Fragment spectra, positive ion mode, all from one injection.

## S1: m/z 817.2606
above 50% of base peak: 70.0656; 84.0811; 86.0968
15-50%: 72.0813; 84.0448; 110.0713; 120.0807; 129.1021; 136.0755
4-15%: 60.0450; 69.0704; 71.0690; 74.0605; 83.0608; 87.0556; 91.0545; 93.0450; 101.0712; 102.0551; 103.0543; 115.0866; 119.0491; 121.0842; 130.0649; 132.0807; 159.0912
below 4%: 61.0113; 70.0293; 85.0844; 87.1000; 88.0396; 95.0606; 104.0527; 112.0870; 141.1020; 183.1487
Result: Fragments with one fitting formula: 159.0912 C10H11N2+, 130.0649 C9H8N+, 120.0807 C8H10N+, 110.0713 C5H8N3+, 103.0543 C8H7+, 102.0551 C4H8NO2+, 101.0712 C4H9N2O+, 91.0545 C7H7+, 87.0556 C3H7N2O+, 86.0968 C5H12N+, 84.0811 C5H10N+, 84.0448 C4H6NO+, 83.0608 C4H7N2+, 74.0605 C3H8NO+, 72.0813 C4H10N+, 70.0656 C4H8N+, 60.0450 C2H6NO+. Often a marker: 120.0807 (phenylalanine immonium), 110.0713 (histidine immonium), 86.0968 (leucine or isoleucine immonium); isomers are possible. It comes off at 2.5 min.

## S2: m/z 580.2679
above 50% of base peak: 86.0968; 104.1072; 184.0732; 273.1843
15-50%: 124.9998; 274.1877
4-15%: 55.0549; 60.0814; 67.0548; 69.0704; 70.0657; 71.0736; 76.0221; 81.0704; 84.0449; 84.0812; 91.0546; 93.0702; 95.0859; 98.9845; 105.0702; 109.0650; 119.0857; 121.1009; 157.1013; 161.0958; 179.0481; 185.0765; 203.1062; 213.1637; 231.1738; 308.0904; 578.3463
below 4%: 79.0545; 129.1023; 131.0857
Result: Fragments with one fitting formula: 157.1013 C12H13+, 119.0857 C9H11+, 105.0702 C8H9+, 104.1072 C5H14NO+, 95.0859 C7H11+, 91.0546 C7H7+, 86.0968 C5H12N+, 84.0812 C5H10N+, 81.0704 C6H9+, 70.0657 C4H8N+, 69.0704 C5H9+, 67.0548 C5H7+, 60.0814 C3H10N+. Often a marker: 104.1072 (choline); isomers are possible. It comes off at 2.7 min.

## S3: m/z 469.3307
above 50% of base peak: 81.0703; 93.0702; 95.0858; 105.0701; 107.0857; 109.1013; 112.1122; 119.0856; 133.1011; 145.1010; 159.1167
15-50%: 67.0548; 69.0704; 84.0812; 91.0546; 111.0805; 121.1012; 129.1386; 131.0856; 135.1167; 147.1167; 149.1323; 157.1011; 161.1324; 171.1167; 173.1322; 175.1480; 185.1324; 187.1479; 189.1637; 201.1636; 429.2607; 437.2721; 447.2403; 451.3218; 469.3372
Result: Formula candidates: C22H49N2O6S+, score 0.30. Neutral losses: H2O to 451.3218. Fragments with one fitting formula: 173.1322 C13H17+, 171.1167 C13H15+, 161.1324 C12H17+, 159.1167 C12H15+, 157.1011 C12H13+, 149.1323 C11H17+, 147.1167 C11H15+, 145.1010 C11H13+, 135.1167 C10H15+, 133.1011 C10H13+, 131.0856 C10H11+, 129.1386 C7H17N2+, 121.1012 C9H13+, 119.0856 C9H11+, 112.1122 C7H14N+, 109.1013 C8H13+, 107.0857 C8H11+, 105.0701 C8H9+, 95.0858 C7H11+, 93.0702 C7H9+, 91.0546 C7H7+, 84.0812 C5H10N+, 81.0703 C6H9+, 69.0704 C5H9+, 67.0548 C5H7+. Often a marker: 91.0546 (benzyl or tropylium), 84.0812 (lysine or pipecolate immonium); isomers are possible. It comes off at 2.7 min.

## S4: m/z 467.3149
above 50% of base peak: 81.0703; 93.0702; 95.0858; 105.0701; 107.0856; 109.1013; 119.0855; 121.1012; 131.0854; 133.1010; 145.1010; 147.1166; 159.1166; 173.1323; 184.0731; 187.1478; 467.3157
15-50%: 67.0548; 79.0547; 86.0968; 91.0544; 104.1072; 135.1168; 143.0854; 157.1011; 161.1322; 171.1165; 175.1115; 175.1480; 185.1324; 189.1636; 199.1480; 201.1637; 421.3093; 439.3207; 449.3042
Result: Neutral losses: H2O to 449.3042, CO to 439.3207, CH2O2 to 421.3093. Fragments with one fitting formula: 173.1323 C13H17+, 171.1165 C13H15+, 161.1322 C12H17+, 159.1166 C12H15+, 157.1011 C12H13+, 147.1166 C11H15+, 145.1010 C11H13+, 143.0854 C11H11+, 135.1168 C10H15+, 133.1010 C10H13+, 131.0854 C10H11+, 121.1012 C9H13+, 119.0855 C9H11+, 109.1013 C8H13+, 107.0856 C8H11+, 105.0701 C8H9+, 104.1072 C5H14NO+, 95.0858 C7H11+, 93.0702 C7H9+, 91.0544 C7H7+, 86.0968 C5H12N+, 81.0703 C6H9+, 79.0547 C6H7+, 67.0548 C5H7+. Often a marker: 104.1072 (choline), 91.0544 (benzyl or tropylium); isomers are possible. It comes off at 2.7 min.

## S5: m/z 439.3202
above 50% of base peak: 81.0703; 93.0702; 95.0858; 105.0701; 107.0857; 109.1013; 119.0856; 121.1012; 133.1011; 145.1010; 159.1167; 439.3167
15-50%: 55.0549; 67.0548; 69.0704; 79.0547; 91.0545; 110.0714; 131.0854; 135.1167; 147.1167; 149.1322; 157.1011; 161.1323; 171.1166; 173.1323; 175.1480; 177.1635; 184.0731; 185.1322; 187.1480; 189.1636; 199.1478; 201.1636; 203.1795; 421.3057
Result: Fragments with one fitting formula: 173.1323 C13H17+, 171.1166 C13H15+, 161.1323 C12H17+, 159.1167 C12H15+, 157.1011 C12H13+, 149.1322 C11H17+, 147.1167 C11H15+, 145.1010 C11H13+, 135.1167 C10H15+, 133.1011 C10H13+, 131.0854 C10H11+, 121.1012 C9H13+, 119.0856 C9H11+, 110.0714 C5H8N3+, 109.1013 C8H13+, 107.0857 C8H11+, 105.0701 C8H9+, 95.0858 C7H11+, 93.0702 C7H9+, 91.0545 C7H7+, 81.0703 C6H9+, 79.0547 C6H7+, 69.0704 C5H9+, 67.0548 C5H7+, 55.0549 C4H7+. Often a marker: 110.0714 (histidine immonium), 91.0545 (benzyl or tropylium); isomers are possible. It comes off at 2.8 min.

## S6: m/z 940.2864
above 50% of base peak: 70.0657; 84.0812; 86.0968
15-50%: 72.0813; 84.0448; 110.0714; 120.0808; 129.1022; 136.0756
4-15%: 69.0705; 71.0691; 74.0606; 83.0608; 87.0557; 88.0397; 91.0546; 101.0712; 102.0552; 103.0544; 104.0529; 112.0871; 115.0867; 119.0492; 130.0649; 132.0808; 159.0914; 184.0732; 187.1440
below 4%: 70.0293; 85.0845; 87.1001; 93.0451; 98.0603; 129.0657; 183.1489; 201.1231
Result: Fragments with one fitting formula: 159.0914 C10H11N2+, 132.0808 C9H10N+, 130.0649 C9H8N+, 120.0808 C8H10N+, 110.0714 C5H8N3+, 103.0544 C8H7+, 102.0552 C4H8NO2+, 101.0712 C4H9N2O+, 91.0546 C7H7+, 87.0557 C3H7N2O+, 86.0968 C5H12N+, 84.0812 C5H10N+, 84.0448 C4H6NO+, 83.0608 C4H7N2+, 74.0606 C3H8NO+, 72.0813 C4H10N+, 70.0657 C4H8N+. Often a marker: 120.0808 (phenylalanine immonium), 110.0714 (histidine immonium), 84.0812 (lysine or pipecolate immonium); isomers are possible. It comes off at 2.8 min.

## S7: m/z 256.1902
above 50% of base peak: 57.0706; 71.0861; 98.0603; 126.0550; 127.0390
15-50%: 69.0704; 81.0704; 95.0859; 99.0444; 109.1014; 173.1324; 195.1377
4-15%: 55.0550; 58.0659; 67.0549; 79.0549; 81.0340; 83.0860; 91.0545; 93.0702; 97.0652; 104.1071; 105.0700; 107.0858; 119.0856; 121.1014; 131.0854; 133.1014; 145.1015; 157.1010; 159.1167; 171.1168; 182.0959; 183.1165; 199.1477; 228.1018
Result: Likely formula C14H25NO3 ([M+H]+, ion C14H26NO3+). It comes off at 2.9 min.
Fragment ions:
55.0550: C4H7+
57.0706: C4H9+
58.0659: C3H8N+
67.0549: C5H7+
69.0704: C5H9+
71.0861: C5H11+
79.0549: C6H7+
81.0340: C5H5O+
81.0704: C6H9+
83.0860: C6H11+
91.0545: C7H7+
93.0702: C7H9+
95.0859: C7H11+
97.0652: C6H9O+
98.0603: C5H8NO+
99.0444: C5H7O2+
104.1071: C5H14NO+
105.0700: C8H9+
107.0858: C8H11+
109.1014: C8H13+
119.0856: C9H11+
121.1014: C9H13+
126.0550: C6H8NO2+
127.0390: C6H7O3+
131.0854: C10H11+
133.1014: C10H13+
145.1015: C11H13+
157.1010: C12H13+ (C2H13NO3 lost)
159.1167: C12H15+ (C2H11NO3 lost)
171.1168: C13H15+ (CH11NO3 lost)
173.1324: C13H17+ (CH9NO3 lost)
195.1377: C12H19O2+ (C2H7NO lost)

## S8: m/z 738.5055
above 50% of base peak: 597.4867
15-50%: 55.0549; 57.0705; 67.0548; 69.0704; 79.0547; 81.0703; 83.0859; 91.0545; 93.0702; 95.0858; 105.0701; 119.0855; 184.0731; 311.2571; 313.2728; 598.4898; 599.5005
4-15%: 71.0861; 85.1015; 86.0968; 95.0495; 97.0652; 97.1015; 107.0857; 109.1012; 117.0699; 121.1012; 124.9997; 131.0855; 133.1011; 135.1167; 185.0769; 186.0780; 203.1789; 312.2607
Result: Ion formula probably C39H74NNaO8P+. Another ion of the same compound would help confirm this. It comes off at 3.7 min.
Fragment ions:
55.0549: C4H7+
57.0705: C4H9+
67.0548: C5H7+
69.0704: C5H9+
71.0861: C5H11+
79.0547: C6H7+
81.0703: C6H9+
83.0859: C6H11+
85.1015: C6H13+
86.0968: C5H12N+
91.0545: C7H7+
93.0702: C7H9+
95.0495: C6H7O+
95.0858: C7H11+
97.0652: C6H9O+
97.1015: C7H13+
105.0701: C8H9+
107.0857: C8H11+
109.1012: C8H13+
117.0699: C9H9+
119.0855: C9H11+
121.1012: C9H13+
131.0855: C10H11+
133.1011: C10H13+
135.1167: C10H15+
203.1789: C15H23+
313.2728: C19H37O3+
599.5005: C37H68NaO4+

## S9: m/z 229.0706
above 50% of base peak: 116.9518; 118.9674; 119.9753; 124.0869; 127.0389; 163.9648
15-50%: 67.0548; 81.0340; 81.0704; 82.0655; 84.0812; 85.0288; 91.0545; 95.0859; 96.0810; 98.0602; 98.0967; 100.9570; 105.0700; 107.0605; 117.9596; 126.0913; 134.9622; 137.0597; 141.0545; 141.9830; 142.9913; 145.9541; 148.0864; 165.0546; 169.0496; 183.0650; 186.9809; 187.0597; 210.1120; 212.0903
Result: Neutral losses: C2H2O to 187.0597, CH2O2 to 183.0650, C2H4O2 to 169.0496, CH2O2 + H2O to 165.0546. Fragments with one fitting formula: 148.0864 C8H10N3+, 107.0605 C6H7N2+, 95.0859 C7H11+, 91.0545 C7H7+, 85.0288 C4H5O2+, 82.0655 C5H8N+, 81.0704 C6H9+, 81.0340 C5H5O+, 67.0548 C5H7+. Often a marker: 91.0545 (benzyl or tropylium); isomers are possible. It comes off at 5.8 min.

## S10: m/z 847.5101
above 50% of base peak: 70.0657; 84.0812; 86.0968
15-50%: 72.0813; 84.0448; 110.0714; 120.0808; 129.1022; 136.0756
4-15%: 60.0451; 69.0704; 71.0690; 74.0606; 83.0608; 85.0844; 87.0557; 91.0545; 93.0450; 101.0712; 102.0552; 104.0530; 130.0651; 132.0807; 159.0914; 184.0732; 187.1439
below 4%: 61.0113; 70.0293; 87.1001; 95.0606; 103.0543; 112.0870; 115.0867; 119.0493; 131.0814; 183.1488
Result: Fragments with one fitting formula: 159.0914 C10H11N2+, 130.0651 C9H8N+, 120.0808 C8H10N+, 110.0714 C5H8N3+, 102.0552 C4H8NO2+, 101.0712 C4H9N2O+, 91.0545 C7H7+, 87.0557 C3H7N2O+, 86.0968 C5H12N+, 84.0812 C5H10N+, 84.0448 C4H6NO+, 83.0608 C4H7N2+, 74.0606 C3H8NO+, 72.0813 C4H10N+, 70.0657 C4H8N+, 69.0704 C5H9+, 60.0451 C2H6NO+. Often a marker: 120.0808 (phenylalanine immonium), 110.0714 (histidine immonium), 84.0812 (lysine or pipecolate immonium); isomers are possible. It comes off at 5.8 min.

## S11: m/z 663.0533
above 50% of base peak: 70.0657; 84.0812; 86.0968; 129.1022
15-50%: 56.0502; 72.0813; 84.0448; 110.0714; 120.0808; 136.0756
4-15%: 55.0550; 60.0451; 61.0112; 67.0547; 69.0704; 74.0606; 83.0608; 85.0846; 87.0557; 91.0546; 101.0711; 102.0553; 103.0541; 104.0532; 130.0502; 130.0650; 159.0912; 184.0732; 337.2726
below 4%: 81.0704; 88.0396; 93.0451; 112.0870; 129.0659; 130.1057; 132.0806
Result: Fragments with one fitting formula: 159.0912 C10H11N2+, 130.0650 C9H8N+, 120.0808 C8H10N+, 110.0714 C5H8N3+, 102.0553 C4H8NO2+, 101.0711 C4H9N2O+, 91.0546 C7H7+, 86.0968 C5H12N+, 84.0812 C5H10N+, 84.0448 C4H6NO+, 83.0608 C4H7N2+, 74.0606 C3H8NO+, 72.0813 C4H10N+, 70.0657 C4H8N+, 69.0704 C5H9+, 60.0451 C2H6NO+, 56.0502 C3H6N+, 55.0550 C4H7+. Often a marker: 120.0808 (phenylalanine immonium), 110.0714 (histidine immonium), 84.0812 (lysine or pipecolate immonium); isomers are possible. It comes off at 5.9 min.

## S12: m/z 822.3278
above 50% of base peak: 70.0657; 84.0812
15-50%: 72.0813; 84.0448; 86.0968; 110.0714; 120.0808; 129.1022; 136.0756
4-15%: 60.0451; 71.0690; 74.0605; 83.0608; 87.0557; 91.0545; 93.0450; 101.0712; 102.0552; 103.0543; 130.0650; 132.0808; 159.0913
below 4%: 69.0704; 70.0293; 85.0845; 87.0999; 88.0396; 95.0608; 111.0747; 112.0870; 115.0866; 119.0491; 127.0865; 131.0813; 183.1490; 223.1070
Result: Fragments with one fitting formula: 159.0913 C10H11N2+, 132.0808 C9H10N+, 130.0650 C9H8N+, 120.0808 C8H10N+, 110.0714 C5H8N3+, 102.0552 C4H8NO2+, 93.0450 C5H5N2+, 91.0545 C7H7+, 86.0968 C5H12N+, 84.0812 C5H10N+, 84.0448 C4H6NO+, 83.0608 C4H7N2+, 74.0605 C3H8NO+, 72.0813 C4H10N+, 70.0657 C4H8N+, 60.0451 C2H6NO+. Often a marker: 120.0808 (phenylalanine immonium), 110.0714 (histidine immonium), 84.0812 (lysine or pipecolate immonium); isomers are possible. It comes off at 5.9 min.

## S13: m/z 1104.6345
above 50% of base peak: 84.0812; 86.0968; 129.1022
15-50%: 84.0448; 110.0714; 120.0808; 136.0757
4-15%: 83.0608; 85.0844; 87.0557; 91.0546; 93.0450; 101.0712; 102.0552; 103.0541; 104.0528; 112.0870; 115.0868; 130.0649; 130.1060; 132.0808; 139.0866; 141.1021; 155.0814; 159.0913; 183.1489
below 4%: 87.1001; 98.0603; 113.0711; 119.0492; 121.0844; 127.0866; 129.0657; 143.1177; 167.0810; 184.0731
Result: Fragments with one fitting formula: 159.0913 C10H11N2+, 132.0808 C9H10N+, 130.0649 C9H8N+, 120.0808 C8H10N+, 112.0870 C5H10N3+, 110.0714 C5H8N3+, 103.0541 C8H7+, 102.0552 C4H8NO2+, 101.0712 C4H9N2O+, 93.0450 C5H5N2+, 91.0546 C7H7+, 87.0557 C3H7N2O+, 86.0968 C5H12N+, 84.0812 C5H10N+, 84.0448 C4H6NO+, 83.0608 C4H7N2+. Often a marker: 120.0808 (phenylalanine immonium), 110.0714 (histidine immonium), 84.0812 (lysine or pipecolate immonium); isomers are possible. It comes off at 5.9 min.

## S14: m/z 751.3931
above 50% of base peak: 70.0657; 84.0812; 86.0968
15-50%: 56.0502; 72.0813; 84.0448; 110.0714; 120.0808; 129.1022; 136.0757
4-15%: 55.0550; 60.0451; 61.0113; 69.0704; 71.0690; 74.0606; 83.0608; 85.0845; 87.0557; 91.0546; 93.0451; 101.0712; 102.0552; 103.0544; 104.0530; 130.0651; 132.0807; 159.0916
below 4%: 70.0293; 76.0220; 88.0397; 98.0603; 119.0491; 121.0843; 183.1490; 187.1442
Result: Fragments with one fitting formula: 159.0916 C10H11N2+, 130.0651 C9H8N+, 120.0808 C8H10N+, 110.0714 C5H8N3+, 103.0544 C8H7+, 102.0552 C4H8NO2+, 101.0712 C4H9N2O+, 91.0546 C7H7+, 87.0557 C3H7N2O+, 86.0968 C5H12N+, 84.0812 C5H10N+, 84.0448 C4H6NO+, 83.0608 C4H7N2+, 74.0606 C3H8NO+, 72.0813 C4H10N+, 70.0657 C4H8N+, 69.0704 C5H9+, 60.0451 C2H6NO+, 56.0502 C3H6N+, 55.0550 C4H7+. Often a marker: 120.0808 (phenylalanine immonium), 110.0714 (histidine immonium), 86.0968 (leucine or isoleucine immonium); isomers are possible. It comes off at 5.9 min.

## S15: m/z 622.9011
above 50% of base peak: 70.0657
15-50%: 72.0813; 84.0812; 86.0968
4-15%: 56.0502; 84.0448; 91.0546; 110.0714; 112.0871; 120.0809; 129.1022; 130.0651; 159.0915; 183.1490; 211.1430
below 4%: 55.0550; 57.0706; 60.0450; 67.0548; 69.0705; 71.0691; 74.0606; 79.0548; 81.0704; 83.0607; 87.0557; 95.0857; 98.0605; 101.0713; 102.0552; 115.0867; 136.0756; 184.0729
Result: Fragments with one fitting formula: 159.0915 C10H11N2+, 120.0809 C8H10N+, 110.0714 C5H8N3+, 91.0546 C7H7+, 86.0968 C5H12N+, 84.0812 C5H10N+, 84.0448 C4H6NO+, 72.0813 C4H10N+, 70.0657 C4H8N+, 56.0502 C3H6N+. Often a marker: 84.0812 (lysine or pipecolate immonium), 70.0657 (proline immonium); isomers are possible. It comes off at 5.9 min.

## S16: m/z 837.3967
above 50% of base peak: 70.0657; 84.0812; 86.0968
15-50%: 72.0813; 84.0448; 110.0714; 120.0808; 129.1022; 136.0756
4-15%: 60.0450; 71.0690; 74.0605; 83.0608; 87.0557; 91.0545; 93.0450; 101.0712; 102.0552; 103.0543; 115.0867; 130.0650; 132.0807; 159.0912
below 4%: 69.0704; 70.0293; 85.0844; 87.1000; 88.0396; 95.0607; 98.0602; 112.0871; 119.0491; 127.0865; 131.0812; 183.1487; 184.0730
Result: Fragments with one fitting formula: 159.0912 C10H11N2+, 132.0807 C9H10N+, 130.0650 C9H8N+, 120.0808 C8H10N+, 110.0714 C5H8N3+, 102.0552 C4H8NO2+, 101.0712 C4H9N2O+, 93.0450 C5H5N2+, 91.0545 C7H7+, 87.0557 C3H7N2O+, 86.0968 C5H12N+, 84.0812 C5H10N+, 84.0448 C4H6NO+, 83.0608 C4H7N2+, 74.0605 C3H8NO+, 72.0813 C4H10N+, 70.0657 C4H8N+. Often a marker: 120.0808 (phenylalanine immonium), 110.0714 (histidine immonium), 84.0812 (lysine or pipecolate immonium); isomers are possible. It comes off at 5.9 min.

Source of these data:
Sample origin: Mus musculus
MS platform: Q Exactive Plus
Time: 17 days after infection
Material: liver
Method: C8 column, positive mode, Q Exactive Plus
Health: healthy
Strain: C3H/HeJ
Treatment: uninfected, no treatment
Project: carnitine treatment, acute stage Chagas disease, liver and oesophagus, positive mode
